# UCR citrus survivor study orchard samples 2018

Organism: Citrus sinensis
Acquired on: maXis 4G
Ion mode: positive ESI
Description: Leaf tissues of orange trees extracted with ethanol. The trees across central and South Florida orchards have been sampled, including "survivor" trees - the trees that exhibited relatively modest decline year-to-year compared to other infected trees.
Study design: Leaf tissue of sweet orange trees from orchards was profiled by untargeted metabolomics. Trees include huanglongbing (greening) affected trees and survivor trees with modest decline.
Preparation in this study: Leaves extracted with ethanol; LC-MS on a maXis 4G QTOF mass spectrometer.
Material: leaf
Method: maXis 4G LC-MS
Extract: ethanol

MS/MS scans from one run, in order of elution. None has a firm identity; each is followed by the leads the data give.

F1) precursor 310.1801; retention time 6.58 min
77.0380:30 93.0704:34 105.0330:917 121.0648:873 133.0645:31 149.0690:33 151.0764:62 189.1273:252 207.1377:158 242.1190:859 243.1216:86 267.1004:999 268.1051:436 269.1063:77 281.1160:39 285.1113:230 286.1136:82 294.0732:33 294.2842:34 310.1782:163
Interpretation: Composition C20H24NO2+; not identified further.

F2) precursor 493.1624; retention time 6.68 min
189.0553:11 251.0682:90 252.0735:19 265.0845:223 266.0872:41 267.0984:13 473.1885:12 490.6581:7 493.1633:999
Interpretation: C29H26NaO6+; most likely C29H26O6 as [M+Na]+. No structure assigned. Estimated probability 0.82.
Peak assignments: 493.1633 precursor; 267.0984 C15H16NaO3+; 251.0682 C14H12NaO3+; 189.0553 C11H9O3+

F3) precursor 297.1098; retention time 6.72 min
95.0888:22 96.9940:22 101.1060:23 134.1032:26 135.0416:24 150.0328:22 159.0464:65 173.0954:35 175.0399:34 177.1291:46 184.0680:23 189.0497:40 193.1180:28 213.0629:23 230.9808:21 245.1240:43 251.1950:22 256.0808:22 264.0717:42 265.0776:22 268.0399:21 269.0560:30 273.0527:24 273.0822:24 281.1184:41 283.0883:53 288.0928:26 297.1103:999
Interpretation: Composition C16H18NaO4+; not identified further. Another ion of the same compound would help confirm this.

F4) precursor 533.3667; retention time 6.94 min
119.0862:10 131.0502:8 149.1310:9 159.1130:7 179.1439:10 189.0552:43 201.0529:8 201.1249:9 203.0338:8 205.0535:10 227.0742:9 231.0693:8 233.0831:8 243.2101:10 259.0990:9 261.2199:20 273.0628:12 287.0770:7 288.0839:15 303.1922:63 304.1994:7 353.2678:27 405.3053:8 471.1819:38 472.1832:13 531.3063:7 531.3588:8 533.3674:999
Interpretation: Best ion formula, uncertain: C26H54NaO9+. Another ion of the same compound would help confirm this.

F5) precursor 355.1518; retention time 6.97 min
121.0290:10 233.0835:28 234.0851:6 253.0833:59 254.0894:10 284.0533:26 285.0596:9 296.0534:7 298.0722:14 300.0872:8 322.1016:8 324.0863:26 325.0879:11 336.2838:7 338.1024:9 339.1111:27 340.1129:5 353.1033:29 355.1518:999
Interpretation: Composition C19H24NaO5+; not identified further. Another ion of the same compound would help confirm this.

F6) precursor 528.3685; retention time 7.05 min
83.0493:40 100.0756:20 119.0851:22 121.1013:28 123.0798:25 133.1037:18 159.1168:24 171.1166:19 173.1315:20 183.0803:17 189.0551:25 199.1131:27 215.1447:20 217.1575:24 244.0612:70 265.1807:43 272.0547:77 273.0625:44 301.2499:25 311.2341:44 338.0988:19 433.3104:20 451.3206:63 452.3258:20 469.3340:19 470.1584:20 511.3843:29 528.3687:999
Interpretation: Best ion formula, uncertain: C32H50NO5+. Estimated probability 0.63.
Peak assignments: 528.3687 precursor; 451.3206 C30H43O3+ (C2H7NO2 lost); 433.3104 C30H41O2+ (C2H9NO3 lost); 265.1807 C16H25O3+; 244.0612 C13H10NO4+; 217.1575 C15H21O+; 189.0551 C11H9O3+; 183.0803 C13H11O+; 173.1315 C13H17+; 171.1166 C13H15+; 159.1168 C12H15+; 123.0798 C8H11O+; 121.1013 C9H13+; 119.0851 C9H11+; 100.0756 C5H10NO+; 83.0493 C5H7O+

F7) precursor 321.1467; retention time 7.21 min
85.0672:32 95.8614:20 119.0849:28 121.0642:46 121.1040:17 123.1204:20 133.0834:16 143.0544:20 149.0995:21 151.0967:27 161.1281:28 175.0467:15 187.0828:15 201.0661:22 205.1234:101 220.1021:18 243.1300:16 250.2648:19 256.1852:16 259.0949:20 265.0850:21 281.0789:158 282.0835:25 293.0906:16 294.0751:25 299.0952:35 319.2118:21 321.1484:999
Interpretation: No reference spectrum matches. No formula scored well. Fragments with one fitting formula: 119.0849 C9H11+.

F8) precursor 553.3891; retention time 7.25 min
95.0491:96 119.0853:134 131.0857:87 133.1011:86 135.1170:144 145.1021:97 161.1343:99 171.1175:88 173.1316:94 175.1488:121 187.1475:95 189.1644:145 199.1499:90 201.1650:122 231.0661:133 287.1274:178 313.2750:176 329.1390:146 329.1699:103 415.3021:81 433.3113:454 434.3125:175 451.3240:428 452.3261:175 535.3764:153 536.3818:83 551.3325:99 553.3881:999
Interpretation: Best ion formula, uncertain: C35H53O5+. Estimated probability 0.81.
Peak assignments: 553.3881 precursor; 535.3764 C35H51O4+ (H2O lost); 433.3113 C30H41O2+; 329.1390 C19H21O5+; 313.2750 C19H37O3+; 287.1274 C17H19O4+; 231.0661 C13H11O4+; 189.1644 C14H21+; 187.1475 C14H19+; 175.1488 C13H19+; 173.1316 C13H17+; 171.1175 C13H15+; 135.1170 C10H15+; 133.1011 C10H13+; 131.0857 C10H11+; 119.0853 C9H11+; 95.0491 C6H7O+

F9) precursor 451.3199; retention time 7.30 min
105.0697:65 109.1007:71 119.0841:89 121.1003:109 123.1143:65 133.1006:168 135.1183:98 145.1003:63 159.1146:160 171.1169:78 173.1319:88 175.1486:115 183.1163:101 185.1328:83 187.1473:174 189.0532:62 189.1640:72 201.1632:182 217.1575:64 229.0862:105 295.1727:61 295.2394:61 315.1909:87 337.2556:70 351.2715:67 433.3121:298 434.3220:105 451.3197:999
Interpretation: Composition C30H43O3+; not identified further.

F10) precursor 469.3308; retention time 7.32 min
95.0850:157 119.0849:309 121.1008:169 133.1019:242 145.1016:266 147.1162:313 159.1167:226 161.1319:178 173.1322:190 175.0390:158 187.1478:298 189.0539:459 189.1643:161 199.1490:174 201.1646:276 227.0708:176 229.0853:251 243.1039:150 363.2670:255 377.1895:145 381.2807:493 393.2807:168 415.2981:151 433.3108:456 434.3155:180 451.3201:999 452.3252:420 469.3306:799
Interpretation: [M+H-H2O]+ of C30H46O5; a weak lead is 11-Anhydro-16-oxoalisol A, CC(CC(O)C(O)C(C)(C)O)C1=C2C=CC3C4(C)CCC(=O)C(C)(C)C4CCC3(C)C2(C)CC1=O or something close to it. Estimated probability 0.54.
Candidates for C30H46O5 [M+H-H2O]+, with the chance of each: 11-Anhydro-16-oxoalisol A, CC(CC(O)C(O)C(C)(C)O)C1=C2C=CC3C4(C)CCC(=O)C(C)(C)C4CCC3(C)C2(C)CC1=O: 0.41; other: 0.59
Peak assignments: 469.3306 precursor; 451.3201 C30H43O3+ (H2O lost); 433.3108 C30H41O2+ (2 H2O lost); 415.2981 C30H39O+ (3 H2O lost); 363.2670 C26H35O+; 229.0853 C14H13O3+; 227.0708 C14H11O3+; 201.1646 C15H21+; 189.1643 C14H21+; 189.0539 C11H9O3+; 187.1478 C14H19+; 175.0390 C10H7O3+; 173.1322 C13H17+; 161.1319 C12H17+; 159.1167 C12H15+; 147.1162 C11H15+; 145.1016 C11H13+; 133.1019 C10H13+; 121.1008 C9H13+; 119.0849 C9H11+; 95.0850 C7H11+

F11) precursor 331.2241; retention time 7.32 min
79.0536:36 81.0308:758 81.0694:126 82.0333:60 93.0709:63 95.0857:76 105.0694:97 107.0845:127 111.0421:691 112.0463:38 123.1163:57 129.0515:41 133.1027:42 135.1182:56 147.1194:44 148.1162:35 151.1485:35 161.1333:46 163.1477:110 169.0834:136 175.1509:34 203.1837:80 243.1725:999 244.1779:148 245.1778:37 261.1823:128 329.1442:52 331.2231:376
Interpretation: Best ion formula, uncertain: C19H32NaO3+. Estimated probability 0.71.
Candidates for C19H32O3 [M+Na]+, with the chance of each: CC1=CC2C(CC1OC(=O)C(C)C)C(C)CCC2C(C)(C)O: 0.23; other: 0.77
Peak assignments: 331.2231 precursor; 261.1823 C15H26NaO2+ (C4H6O lost); 243.1725 C15H24NaO+ (C4H8O2 lost); 169.0834 C7H14NaO3+; 163.1477 C12H19+; 161.1333 C12H17+; 129.0515 C4H10NaO3+; 123.1163 C9H15+; 111.0421 C4H8NaO2+; 107.0845 C8H11+; 105.0694 C8H9+; 95.0857 C7H11+; 81.0694 C6H9+; 81.0308 C3H6NaO+

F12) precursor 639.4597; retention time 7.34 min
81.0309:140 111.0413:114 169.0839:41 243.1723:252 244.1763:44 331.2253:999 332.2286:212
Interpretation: Best ion formula, uncertain: C38H64NaO6+. Estimated probability 0.51.
Peak assignments: 243.1723 C15H24NaO+; 169.0839 C7H14NaO3+; 111.0413 C4H8NaO2+; 81.0309 C3H6NaO+

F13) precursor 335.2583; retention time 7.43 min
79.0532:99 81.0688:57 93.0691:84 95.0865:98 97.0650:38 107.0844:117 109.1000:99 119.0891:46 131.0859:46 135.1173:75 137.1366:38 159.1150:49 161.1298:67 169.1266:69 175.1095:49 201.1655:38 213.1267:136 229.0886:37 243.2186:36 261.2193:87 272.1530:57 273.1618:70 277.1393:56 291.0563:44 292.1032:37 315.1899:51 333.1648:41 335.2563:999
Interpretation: Best ion formula, uncertain: C21H35O3+.

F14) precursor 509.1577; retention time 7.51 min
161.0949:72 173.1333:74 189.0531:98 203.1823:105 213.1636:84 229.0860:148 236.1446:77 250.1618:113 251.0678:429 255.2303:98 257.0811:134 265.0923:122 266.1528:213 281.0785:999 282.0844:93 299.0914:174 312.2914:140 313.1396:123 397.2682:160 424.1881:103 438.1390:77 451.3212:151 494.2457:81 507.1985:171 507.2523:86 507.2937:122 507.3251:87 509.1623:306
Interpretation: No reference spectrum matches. No formula scored well.

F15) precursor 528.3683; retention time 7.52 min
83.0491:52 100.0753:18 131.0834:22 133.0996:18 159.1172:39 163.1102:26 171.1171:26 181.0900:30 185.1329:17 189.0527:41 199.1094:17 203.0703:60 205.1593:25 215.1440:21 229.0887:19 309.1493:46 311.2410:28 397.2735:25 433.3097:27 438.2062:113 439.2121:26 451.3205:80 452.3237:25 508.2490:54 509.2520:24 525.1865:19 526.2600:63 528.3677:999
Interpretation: Best ion formula, uncertain: C32H50NO5+.
